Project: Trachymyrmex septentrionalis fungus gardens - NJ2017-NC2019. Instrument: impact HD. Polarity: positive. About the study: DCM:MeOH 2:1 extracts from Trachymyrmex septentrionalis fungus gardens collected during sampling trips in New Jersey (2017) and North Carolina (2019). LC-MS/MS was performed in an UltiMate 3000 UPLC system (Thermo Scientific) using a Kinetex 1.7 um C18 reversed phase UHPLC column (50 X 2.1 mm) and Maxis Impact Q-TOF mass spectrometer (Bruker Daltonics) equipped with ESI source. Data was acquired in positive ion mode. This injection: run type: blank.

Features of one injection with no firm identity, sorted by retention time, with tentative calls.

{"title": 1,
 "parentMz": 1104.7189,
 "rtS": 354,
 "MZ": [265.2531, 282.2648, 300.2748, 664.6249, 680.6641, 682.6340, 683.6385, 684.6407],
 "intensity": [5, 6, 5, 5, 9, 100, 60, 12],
 "annotation": ["C18H33O+", "", "", "C42H82NO4+", "", "C42H84NO5+", "", ""]}
Result: [M+H]+ of C54H106NO19P; a weak lead is MIPC-D (C24), CCCCCCCCCCCCCCCCCCCCCC(O)C(O)C(=O)NC(COP(=O)(O)OC1C(O)C(O)C(O)C(O)C1OC1OC(CO)C(O)C(O)C1O)C(O)C(O)CCCCCCCCCCCCCC or something close to it. (p = 0.52).
Possible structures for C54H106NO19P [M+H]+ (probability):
- MIPC-D (C24), CCCCCCCCCCCCCCCCCCCCCC(O)C(O)C(=O)NC(COP(=O)(O)OC1C(O)C(O)C(O)C(O)C1OC1OC(CO)C(O)C(O)C1O)C(O)C(O)CCCCCCCCCCCCCC: 16%
- none of these: 84%

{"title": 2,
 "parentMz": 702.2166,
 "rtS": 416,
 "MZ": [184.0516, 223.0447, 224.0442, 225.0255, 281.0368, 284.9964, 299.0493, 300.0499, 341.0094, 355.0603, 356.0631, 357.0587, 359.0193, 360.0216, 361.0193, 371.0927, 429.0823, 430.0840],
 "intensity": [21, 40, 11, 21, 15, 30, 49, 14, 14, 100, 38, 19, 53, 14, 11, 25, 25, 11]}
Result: Formula candidates: C35H40BrF3N3O4+ (score 0.83, explains 100%). If right, neutral C35H39BrF3N3O4, [M+H]+. If C35H40BrF3N3O4+: fragments: 429.0823 C18H23BrFN2O4+, 371.0927 C17H22BrF2N2+, 281.0368 C12H7F2N2O4+, 224.0442 C8H16BrFN+, 223.0447 C7H16BrN2O+, 184.0516 C7H7FN3O2+.

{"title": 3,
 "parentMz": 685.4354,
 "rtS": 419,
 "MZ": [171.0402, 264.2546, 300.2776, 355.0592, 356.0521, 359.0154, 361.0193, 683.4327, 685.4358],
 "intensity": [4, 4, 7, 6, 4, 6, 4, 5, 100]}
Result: Best ion formula, uncertain: C42H63NaO4P+. Another ion of the same compound would help confirm this.

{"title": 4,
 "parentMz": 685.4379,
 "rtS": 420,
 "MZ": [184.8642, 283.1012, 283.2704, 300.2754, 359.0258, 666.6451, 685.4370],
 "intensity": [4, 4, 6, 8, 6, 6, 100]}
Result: Best ion formula, uncertain: C42H63NaO4P+. Another ion of the same compound would help confirm this.

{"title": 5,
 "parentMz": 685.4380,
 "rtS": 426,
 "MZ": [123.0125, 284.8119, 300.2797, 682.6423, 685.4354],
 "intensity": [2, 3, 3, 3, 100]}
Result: Composition C42H63NaO4P+; not identified further. Another ion of the same compound would help confirm this.

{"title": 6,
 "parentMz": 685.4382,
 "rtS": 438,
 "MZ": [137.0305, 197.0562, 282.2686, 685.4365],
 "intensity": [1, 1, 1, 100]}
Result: Best ion formula, uncertain: C42H63NaO4P+. Another ion of the same compound would help confirm this.

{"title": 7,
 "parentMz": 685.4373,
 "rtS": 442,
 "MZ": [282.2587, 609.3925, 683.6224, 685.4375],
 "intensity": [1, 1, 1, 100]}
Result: Composition C42H63NaO4P+; not identified further. Another ion of the same compound would help confirm this.

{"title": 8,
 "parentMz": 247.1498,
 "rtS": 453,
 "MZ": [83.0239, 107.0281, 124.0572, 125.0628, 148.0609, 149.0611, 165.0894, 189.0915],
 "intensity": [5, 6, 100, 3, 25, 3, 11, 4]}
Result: No confident match or formula.

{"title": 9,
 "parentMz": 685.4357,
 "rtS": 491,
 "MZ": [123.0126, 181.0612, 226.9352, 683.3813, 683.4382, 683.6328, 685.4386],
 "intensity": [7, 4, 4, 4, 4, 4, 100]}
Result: Best ion formula, uncertain: C42H63NaO4P+. Another ion of the same compound would help confirm this.

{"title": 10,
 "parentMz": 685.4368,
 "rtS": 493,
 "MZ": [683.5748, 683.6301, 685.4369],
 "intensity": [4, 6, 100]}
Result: Composition C42H63NaO4P+; not identified further. Another ion of the same compound would help confirm this.

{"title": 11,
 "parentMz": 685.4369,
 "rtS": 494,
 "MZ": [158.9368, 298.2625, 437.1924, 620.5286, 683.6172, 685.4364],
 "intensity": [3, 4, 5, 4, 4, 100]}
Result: Composition C42H63NaO4P+; not identified further. Another ion of the same compound would help confirm this.

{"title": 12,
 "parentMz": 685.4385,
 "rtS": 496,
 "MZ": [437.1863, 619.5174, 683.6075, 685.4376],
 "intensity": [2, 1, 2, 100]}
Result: Best ion formula, uncertain: C42H63NaO4P+. Another ion of the same compound would help confirm this.

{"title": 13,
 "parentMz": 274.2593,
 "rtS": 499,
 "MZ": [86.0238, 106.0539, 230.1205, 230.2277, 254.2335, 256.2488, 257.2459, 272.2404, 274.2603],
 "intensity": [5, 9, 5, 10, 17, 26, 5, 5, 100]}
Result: Mass differences fit H2O to 256.2488.

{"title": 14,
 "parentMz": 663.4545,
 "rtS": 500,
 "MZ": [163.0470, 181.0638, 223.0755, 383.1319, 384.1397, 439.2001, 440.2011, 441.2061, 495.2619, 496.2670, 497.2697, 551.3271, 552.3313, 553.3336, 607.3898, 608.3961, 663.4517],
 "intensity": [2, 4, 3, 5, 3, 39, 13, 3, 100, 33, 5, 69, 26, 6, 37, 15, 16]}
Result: Composition C42H64O4P+; not identified further. A better scan would help confirm this.

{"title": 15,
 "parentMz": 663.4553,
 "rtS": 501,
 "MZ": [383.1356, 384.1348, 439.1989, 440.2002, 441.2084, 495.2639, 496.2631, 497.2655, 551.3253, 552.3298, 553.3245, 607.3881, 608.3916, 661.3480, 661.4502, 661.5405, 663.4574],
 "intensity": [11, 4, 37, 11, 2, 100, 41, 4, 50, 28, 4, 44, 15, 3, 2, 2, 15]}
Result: Composition C42H64O4P+; not identified further. A better scan would help confirm this.

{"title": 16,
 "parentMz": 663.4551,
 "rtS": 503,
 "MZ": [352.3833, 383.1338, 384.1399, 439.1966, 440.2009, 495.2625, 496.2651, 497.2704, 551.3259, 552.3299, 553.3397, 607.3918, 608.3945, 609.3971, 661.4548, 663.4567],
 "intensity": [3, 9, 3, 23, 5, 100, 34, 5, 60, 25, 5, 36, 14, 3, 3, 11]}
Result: Composition C42H64O4P+; not identified further. A better scan would help confirm this.

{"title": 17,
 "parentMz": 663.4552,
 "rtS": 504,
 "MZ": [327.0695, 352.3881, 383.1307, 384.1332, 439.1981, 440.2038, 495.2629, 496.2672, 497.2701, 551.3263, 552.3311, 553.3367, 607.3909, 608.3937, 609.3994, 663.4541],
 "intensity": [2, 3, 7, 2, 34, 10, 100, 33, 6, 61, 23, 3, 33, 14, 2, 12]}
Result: Composition C42H64O4P+; not identified further. A better scan would help confirm this.

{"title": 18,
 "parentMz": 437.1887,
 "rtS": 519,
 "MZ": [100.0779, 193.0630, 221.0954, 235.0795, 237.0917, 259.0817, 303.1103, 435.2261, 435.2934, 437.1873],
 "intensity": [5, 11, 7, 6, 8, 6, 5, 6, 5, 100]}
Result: Best ion formula, uncertain: C25H29N2O3S+. A better scan would help confirm this.

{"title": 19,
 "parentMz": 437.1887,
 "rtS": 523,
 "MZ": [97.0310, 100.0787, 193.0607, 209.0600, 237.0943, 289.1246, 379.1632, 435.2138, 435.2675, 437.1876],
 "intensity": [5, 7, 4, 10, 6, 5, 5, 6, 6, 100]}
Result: Best ion formula, uncertain: C25H29N2O3S+. A better scan would help confirm this.

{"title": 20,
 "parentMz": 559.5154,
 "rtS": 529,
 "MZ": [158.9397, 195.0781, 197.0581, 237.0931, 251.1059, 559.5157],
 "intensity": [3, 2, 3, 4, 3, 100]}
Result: Reads as inorganic or metal-containing ion. A better scan would help confirm this. (p = 0.78)

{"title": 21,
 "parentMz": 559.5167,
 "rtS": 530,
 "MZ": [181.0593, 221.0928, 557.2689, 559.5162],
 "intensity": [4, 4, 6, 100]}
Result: Reads as inorganic or metal-containing ion. A better scan would help confirm this. (p = 0.61)

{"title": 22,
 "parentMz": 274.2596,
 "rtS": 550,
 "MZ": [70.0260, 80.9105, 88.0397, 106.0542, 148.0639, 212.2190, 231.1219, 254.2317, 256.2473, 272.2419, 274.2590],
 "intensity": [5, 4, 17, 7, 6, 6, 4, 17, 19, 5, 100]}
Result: Mass differences fit H2O to 256.2473.
